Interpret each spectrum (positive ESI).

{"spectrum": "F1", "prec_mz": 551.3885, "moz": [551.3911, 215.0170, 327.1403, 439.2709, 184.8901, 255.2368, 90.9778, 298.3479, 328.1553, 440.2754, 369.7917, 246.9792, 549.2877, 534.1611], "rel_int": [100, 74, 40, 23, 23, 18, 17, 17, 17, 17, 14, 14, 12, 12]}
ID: Tentative composition C30H56NaO7+. A better scan would help confirm this. Retention time: 9.0 min.

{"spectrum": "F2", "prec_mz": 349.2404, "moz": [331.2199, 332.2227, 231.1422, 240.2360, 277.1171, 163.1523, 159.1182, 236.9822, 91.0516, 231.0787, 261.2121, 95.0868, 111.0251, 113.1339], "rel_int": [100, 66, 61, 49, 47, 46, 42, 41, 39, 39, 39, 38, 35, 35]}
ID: By mass alone: 159.1182 C12H15+, 113.1339 C8H17+, 95.0868 C7H11+. No confident formula. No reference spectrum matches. Retention time: 7.0 min.

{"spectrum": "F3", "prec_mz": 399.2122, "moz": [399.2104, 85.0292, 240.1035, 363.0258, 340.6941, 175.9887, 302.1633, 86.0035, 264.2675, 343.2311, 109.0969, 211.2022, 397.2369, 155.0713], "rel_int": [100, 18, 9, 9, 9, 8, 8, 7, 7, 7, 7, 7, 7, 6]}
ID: By mass alone: 155.0713 C8H11O3+, 85.0292 C4H5O2+. No confident formula. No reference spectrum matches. Retention time: 7.3 min.

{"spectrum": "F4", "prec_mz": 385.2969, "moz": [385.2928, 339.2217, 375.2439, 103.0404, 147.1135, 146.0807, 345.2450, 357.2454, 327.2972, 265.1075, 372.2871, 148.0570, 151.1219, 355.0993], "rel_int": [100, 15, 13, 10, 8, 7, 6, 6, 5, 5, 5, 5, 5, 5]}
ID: By mass alone: 146.0807 C6H12NO3+. No confident formula. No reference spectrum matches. Retention time: 6.4 min.

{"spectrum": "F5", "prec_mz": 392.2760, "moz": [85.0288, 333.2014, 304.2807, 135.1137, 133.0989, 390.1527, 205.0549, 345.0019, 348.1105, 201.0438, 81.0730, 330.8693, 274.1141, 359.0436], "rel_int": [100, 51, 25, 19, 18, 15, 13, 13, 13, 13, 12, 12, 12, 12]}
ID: Mass differences fit C3H9N to 333.2014. By mass alone: 85.0288 C4H5O2+. No confident formula. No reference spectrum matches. Retention time: 5.3 min.

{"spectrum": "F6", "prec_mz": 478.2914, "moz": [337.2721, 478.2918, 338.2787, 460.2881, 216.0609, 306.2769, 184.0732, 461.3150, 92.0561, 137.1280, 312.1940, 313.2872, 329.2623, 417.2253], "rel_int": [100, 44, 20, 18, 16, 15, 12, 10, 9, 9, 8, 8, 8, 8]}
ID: Mass differences fit C2H8NO4P to 337.2721. Tentative composition C23H45NO7P+. A better scan would help confirm this. Retention time: 5.7 min.

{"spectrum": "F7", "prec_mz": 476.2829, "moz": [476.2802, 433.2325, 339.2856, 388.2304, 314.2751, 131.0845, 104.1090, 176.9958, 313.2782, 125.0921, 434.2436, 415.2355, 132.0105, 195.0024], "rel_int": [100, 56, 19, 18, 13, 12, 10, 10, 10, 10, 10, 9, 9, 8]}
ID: No confident formula. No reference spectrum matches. Retention time: 5.9 min.

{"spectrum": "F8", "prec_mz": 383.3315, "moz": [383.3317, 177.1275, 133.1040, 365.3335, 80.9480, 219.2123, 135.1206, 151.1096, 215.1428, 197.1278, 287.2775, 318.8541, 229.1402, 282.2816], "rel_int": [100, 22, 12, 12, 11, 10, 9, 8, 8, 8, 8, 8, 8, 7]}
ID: Fragment formulas: 219.2123 C16H27+, 177.1275 C12H17O+. Tentative composition C27H43O+. Retention time: 9.1 min.

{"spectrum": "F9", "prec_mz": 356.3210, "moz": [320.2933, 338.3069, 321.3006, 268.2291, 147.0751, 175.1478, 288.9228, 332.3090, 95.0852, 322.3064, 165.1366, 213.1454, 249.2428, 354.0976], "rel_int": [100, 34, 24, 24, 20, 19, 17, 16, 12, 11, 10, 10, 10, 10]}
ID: By mass alone: 95.0852 C7H11+. No confident formula. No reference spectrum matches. Retention time: 5.8 min.

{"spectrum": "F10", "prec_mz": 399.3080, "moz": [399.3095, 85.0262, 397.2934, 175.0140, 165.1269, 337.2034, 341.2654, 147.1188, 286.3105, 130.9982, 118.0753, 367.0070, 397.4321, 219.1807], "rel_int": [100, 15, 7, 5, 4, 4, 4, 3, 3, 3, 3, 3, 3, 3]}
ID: Ion formula C21H44NaO5+; adduct and structure open. This ion alone may not settle the call. Retention time: 6.8 min.

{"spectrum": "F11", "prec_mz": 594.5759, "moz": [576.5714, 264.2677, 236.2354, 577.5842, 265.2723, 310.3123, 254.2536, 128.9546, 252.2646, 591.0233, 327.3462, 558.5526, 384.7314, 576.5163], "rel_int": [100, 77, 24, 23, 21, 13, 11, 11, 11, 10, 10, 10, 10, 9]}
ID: Mass differences fit 2 H2O to 558.5526. No confident formula. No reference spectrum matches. Retention time: 8.7 min.

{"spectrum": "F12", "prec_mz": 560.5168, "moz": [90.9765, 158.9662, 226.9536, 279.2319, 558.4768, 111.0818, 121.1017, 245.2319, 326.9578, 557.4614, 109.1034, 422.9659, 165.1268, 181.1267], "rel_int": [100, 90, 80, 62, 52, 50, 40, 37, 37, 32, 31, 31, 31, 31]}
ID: By mass alone: 121.1017 C9H13+, 111.0818 C7H11O+. No confident formula. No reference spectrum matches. Retention time: 9.7 min.

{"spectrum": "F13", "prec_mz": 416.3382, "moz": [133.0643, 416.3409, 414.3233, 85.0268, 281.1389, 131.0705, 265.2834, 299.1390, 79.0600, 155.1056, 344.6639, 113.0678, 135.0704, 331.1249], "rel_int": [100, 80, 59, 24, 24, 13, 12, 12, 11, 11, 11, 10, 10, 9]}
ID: Tentative composition C23H46NO5+. This ion alone may not settle the call. Retention time: 5.5 min.

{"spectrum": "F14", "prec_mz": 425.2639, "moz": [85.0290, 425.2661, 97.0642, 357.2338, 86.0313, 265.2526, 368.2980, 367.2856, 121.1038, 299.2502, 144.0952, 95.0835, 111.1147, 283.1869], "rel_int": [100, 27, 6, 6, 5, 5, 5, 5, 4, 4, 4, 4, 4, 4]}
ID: Tentative composition C22H37N2O6+. A better scan would help confirm this. Retention time: 6.6 min.

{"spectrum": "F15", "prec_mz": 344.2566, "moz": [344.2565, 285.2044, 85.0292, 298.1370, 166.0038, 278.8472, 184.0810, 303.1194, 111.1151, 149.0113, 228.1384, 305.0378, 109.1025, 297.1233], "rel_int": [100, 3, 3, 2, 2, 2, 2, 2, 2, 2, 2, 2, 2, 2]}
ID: Ion formula C20H35NNaO2+; adduct and structure open. This ion alone may not settle the call. Retention time: 6.0 min.

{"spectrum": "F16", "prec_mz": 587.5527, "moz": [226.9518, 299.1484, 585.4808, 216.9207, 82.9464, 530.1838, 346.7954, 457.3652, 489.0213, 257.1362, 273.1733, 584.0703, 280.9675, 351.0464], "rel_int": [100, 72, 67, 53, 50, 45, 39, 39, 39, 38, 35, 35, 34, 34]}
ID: No confident formula. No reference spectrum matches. Retention time: 9.6 min.

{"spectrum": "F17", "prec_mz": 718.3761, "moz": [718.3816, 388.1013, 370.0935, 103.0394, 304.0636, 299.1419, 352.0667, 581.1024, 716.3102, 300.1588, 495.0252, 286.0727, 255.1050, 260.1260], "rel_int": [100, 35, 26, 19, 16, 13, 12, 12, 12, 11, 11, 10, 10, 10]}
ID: By mass alone: 103.0394 C4H7O3+. No confident formula. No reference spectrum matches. Retention time: 5.5 min.

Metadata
Source: Homo sapiens
Mass spectrometer: impact
This injection: material: feces; extract: ethanol-water (9:1); method: C18 reverse phase, ESI positive, Maxis Impact HD; clinical group: healthy; time: day 2
Title: Malawi Legume Study
Repository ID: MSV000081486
